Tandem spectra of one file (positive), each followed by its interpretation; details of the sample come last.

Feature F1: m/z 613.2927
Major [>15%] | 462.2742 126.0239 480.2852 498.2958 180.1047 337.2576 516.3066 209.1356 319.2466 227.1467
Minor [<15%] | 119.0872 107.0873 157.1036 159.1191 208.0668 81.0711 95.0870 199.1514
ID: Not annotated. Observed at 338 s.

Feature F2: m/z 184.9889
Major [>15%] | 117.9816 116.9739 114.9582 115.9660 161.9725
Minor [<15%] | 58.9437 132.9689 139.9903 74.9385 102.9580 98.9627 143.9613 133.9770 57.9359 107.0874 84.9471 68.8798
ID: Reads as inorganic or metal-containing ion. Observed at 327 s.

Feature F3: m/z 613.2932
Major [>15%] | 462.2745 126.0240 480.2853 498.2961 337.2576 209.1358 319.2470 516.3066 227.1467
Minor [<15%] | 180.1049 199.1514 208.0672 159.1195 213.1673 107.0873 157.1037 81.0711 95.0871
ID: Unknown. Observed at 324 s.

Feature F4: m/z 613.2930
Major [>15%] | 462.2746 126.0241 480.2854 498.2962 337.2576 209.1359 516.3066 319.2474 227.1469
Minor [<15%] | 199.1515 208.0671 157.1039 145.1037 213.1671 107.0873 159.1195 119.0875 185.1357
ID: Not annotated. Observed at 316 s.

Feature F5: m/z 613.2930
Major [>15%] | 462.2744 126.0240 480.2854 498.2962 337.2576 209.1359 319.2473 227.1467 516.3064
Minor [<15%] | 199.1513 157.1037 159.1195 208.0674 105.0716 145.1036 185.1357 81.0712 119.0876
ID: Unassigned. Observed at 308 s.

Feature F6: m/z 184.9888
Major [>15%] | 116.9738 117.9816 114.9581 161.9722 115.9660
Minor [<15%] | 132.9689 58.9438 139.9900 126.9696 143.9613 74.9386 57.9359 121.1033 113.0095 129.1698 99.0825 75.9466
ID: Reads as inorganic or metal-containing ion. Observed at 339 s.

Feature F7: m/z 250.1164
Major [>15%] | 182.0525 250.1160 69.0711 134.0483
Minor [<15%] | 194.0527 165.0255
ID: Neutral losses: C4H8 to 194.0527, C5H8 to 182.0525. Observed at 331 s.

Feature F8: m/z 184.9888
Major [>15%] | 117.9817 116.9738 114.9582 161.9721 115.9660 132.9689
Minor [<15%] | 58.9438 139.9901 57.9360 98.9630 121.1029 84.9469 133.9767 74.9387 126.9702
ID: Reads as inorganic or metal-containing ion. Observed at 335 s.

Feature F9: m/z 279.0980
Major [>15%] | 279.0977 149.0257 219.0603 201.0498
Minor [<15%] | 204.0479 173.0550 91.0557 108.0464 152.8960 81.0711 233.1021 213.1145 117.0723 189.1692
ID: Neutral losses: C6H6 to 201.0498. Low-mass fragments fit 173.0550 C6H9N2O4+. Observed at 330 s.

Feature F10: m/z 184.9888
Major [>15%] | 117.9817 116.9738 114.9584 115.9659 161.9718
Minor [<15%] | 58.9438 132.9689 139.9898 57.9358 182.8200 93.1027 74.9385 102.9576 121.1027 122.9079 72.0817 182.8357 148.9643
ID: Reads as inorganic or metal-containing ion. Observed at 314 s.

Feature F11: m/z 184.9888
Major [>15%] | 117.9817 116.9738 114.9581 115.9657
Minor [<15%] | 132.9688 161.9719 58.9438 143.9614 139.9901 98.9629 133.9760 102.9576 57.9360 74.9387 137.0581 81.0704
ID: Reads as inorganic or metal-containing ion. Observed at 330 s.

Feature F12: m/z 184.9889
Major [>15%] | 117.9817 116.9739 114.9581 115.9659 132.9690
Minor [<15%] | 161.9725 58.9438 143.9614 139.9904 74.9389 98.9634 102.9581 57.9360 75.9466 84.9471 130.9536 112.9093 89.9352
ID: Reads as inorganic or metal-containing ion. Observed at 319 s.

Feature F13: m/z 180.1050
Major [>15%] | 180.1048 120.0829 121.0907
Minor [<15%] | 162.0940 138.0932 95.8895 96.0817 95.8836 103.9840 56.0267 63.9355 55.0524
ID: Neutral losses: H2O to 162.0940, C2H2O to 138.0932, C2H4O2 to 120.0829. Observed at 319 s.

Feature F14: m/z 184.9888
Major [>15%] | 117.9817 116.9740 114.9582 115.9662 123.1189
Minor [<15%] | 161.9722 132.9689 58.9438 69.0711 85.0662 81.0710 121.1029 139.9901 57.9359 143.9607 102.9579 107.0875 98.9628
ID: Reads as inorganic or metal-containing ion. This scan alone may not settle the call. Observed at 343 s.

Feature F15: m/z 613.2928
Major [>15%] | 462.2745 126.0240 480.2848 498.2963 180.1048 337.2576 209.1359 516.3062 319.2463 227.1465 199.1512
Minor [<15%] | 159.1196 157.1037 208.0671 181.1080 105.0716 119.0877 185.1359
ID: Unassigned. Observed at 331 s.

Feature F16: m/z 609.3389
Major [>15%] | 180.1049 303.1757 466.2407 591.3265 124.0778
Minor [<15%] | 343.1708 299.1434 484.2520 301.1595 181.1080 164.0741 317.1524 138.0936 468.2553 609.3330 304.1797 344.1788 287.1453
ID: Candidate ion formulas, none certain: C35H49N2O5S+ (83% of fragment height). Neutral losses: H2O to 591.3265. Observed at 318 s.

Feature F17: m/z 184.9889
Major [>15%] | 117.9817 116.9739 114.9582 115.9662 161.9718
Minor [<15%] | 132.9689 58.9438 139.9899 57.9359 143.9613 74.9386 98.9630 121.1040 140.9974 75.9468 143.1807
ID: Reads as inorganic or metal-containing ion. Observed at 322 s.

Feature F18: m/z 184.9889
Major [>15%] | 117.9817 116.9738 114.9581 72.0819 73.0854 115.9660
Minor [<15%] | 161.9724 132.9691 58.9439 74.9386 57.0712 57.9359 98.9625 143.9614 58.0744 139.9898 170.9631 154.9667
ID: Reads as inorganic or metal-containing ion. Observed at 310 s.

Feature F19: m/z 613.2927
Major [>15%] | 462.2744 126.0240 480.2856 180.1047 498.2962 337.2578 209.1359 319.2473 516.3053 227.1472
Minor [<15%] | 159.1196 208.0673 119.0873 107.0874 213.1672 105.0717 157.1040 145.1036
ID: Unassigned. Observed at 335 s.

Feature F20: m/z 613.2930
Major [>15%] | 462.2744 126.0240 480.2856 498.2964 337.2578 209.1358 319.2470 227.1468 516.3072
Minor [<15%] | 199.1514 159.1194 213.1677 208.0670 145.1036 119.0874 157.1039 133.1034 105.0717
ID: No annotation. Observed at 320 s.

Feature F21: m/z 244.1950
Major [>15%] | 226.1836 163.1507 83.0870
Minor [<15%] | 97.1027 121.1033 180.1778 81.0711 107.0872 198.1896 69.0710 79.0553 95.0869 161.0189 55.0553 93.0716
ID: Neutral losses: H2O to 226.1836, CH2O2 + H2O to 180.1778. Observed at 337 s.

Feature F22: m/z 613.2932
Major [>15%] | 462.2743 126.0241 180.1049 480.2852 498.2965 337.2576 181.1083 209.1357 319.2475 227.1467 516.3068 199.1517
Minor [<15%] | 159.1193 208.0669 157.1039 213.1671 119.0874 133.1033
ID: No confident match or formula. Observed at 327 s.

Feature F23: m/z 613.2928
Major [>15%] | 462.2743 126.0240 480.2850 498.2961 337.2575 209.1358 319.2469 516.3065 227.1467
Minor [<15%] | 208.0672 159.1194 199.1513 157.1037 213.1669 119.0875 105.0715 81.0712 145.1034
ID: Unassigned. Observed at 312 s.

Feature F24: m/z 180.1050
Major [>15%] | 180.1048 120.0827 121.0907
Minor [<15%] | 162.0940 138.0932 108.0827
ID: Neutral losses: H2O to 162.0940, C2H4O2 to 120.0827. Observed at 312 s.

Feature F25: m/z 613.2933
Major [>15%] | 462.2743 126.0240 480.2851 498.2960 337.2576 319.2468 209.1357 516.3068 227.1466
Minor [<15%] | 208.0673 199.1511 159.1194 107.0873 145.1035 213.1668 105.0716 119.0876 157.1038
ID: Not annotated. Observed at 305 s.

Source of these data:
Organism: Mus musculus
Acquired on: Q Exactive
Title: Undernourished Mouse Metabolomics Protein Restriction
